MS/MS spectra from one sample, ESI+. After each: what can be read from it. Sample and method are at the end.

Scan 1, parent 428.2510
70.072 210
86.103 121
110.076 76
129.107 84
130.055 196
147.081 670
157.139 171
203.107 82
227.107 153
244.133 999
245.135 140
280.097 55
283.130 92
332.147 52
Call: Best ion formula, uncertain: C19H34N5O6+. This spectrum alone may not be enough to confirm it. Eluted at 0.6 min.
Peaks: 147.081: C10H11O+ | 203.107: C13H15O2+ | 227.107: C15H15O2+ | 283.130: C13H19N2O5+

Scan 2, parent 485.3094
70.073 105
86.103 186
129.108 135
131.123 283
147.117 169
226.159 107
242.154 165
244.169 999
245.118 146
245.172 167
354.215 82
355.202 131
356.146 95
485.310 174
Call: Likely formula C22H40N6O6 ([M+H]+, ion C22H41N6O6+). Eluted at 0.6 min.
Peaks: 147.117: C11H15+ | 226.159: C16H20N+ | 242.154: C16H20NO+ | 244.169: C16H22NO+ | 485.310: C22H41N6O6+ (precursor)

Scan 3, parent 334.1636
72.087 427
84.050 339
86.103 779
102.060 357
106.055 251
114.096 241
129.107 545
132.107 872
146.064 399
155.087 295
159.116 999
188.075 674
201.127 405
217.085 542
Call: Best ion formula, uncertain: C13H24N3O7+. This spectrum alone may not be enough to confirm it. Some main peaks are unassigned, so the spectrum may be mixed. Eluted at 0.7 min.

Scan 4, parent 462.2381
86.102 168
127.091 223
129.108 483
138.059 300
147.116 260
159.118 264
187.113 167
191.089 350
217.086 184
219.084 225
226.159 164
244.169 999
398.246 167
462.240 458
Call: Best ion formula, uncertain: C19H36N5O6S+. This spectrum alone may not be enough to confirm it. Eluted at 0.7 min.
Peaks: 138.059: C4H12NO2S+ | 147.116: C11H15+ | 159.118: C12H15+ | 187.113: C13H15O+ | 191.089: C12H15S+ | 217.086: C13H13O3+ | 226.159: C16H20N+ | 244.169: C16H22NO+ | 462.240: C19H36N5O6S+ (precursor)

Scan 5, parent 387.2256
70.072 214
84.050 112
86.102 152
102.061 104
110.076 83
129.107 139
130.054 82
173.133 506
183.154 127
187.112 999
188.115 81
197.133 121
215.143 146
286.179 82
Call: Best ion formula, uncertain: C17H31N4O6+. This spectrum alone may not be enough to confirm it. Eluted at 1.0 min.
Peaks: 173.133: C13H17+ | 187.112: C13H15O+ | 197.133: C15H17+ | 215.143: C15H19O+
Possible structures for C17H30N4O6 [M+H]+ (probability): CCC(C)C(NC(=O)C(N)CO)C(=O)N1CCCC1C(=O)NC(C)C(=O)O (in silico): 5% | CC(C)CC(NC(=O)C(N)CO)C(=O)N1CCCC1C(=O)NC(C)C(=O)O (in silico): 5% | other: 90%

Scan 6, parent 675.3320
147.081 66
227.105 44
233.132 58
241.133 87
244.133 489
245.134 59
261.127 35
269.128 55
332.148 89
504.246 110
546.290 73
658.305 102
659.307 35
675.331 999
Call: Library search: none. Ranked ion formulas (unconfirmed): C26H51N4O16+ (100% of fragment height); C31H51N2O14+ (100% of fragment height); C38H47N2O9+ (100% of fragment height). Mass differences fit NH3 to 658.305, C5H7NO3 to 546.290. Eluted at 1.0 min.

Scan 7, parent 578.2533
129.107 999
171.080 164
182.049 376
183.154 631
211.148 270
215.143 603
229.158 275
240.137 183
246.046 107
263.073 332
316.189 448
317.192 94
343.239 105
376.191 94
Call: Likely formula C23H39N5O10S ([M+H]+, ion C23H40N5O10S+). Likely class: Polypeptides. Eluted at 1.4 min.
Peaks: 171.080: C12H11O+ | 211.148: C16H19+ | 215.143: C15H19O+

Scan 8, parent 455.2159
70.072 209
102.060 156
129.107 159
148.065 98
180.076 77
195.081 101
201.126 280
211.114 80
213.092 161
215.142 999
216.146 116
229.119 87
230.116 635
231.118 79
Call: Best ion formula, uncertain: C20H31N4O8+. This spectrum alone may not be enough to confirm it. Eluted at 1.5 min.
Peaks: 180.076: C8H10N3O2+ | 195.081: C14H11O+ | 211.114: C15H15O+ | 213.092: C14H13O2+ | 215.142: C15H19O+ | 229.119: C10H17N2O4+

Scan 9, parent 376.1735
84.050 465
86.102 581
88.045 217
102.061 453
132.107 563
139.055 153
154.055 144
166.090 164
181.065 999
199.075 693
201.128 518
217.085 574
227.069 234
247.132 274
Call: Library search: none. No formula scored well. Mass differences fit C5H7NO3 to 247.132. Eluted at 1.8 min.

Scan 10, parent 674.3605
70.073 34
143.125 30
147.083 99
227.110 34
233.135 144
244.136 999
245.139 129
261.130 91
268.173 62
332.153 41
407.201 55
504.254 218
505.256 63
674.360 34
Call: Likely formula C32H47N7O9 ([M+H]+, ion C32H48N7O9+). A better scan would help confirm this. Eluted at 2.8 min.
Peaks: 233.135: C7H17N6O3+
Possible structures for C32H47N7O9 [M+H]+ (probability): CC(N)C(=O)NC(C(=O)N1CCCC1C(=O)NC(Cc1ccc(O)cc1)C(=O)N1CCCC1C(=O)NC(CCC(N)=O)C(=O)O)C(C)C: 33% | other: 67%

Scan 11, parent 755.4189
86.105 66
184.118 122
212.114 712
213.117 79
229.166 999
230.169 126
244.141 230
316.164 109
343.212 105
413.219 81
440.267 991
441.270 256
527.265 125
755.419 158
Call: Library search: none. No formula scored well. Eluted at 3.2 min.

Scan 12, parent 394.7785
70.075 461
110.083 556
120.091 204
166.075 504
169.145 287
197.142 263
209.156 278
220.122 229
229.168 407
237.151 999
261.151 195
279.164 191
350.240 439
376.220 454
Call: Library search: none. No formula scored well. Eluted at 3.7 min.

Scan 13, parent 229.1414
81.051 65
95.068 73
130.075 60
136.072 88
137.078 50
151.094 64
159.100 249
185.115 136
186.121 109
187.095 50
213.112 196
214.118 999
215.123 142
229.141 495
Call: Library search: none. No formula scored well. Eluted at 4.4 min.

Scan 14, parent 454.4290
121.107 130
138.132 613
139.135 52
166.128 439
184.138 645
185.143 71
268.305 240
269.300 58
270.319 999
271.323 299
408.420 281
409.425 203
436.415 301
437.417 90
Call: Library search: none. No formula scored well. Mass differences fit H2O to 436.415, CH2O2 to 408.420. Eluted at 7.9 min.

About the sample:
Species: Staphylococcus aureus
Mass spectrometer: maXis
Preparation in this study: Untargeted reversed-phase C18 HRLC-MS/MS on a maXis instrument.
Sample: medium: RPMI; method: RP-C18 untargeted LC-MS/MS, maXis
Study: UCSD U01 iARM Set01 COM01 RPMI Metabolomics Untargeted RP-C18
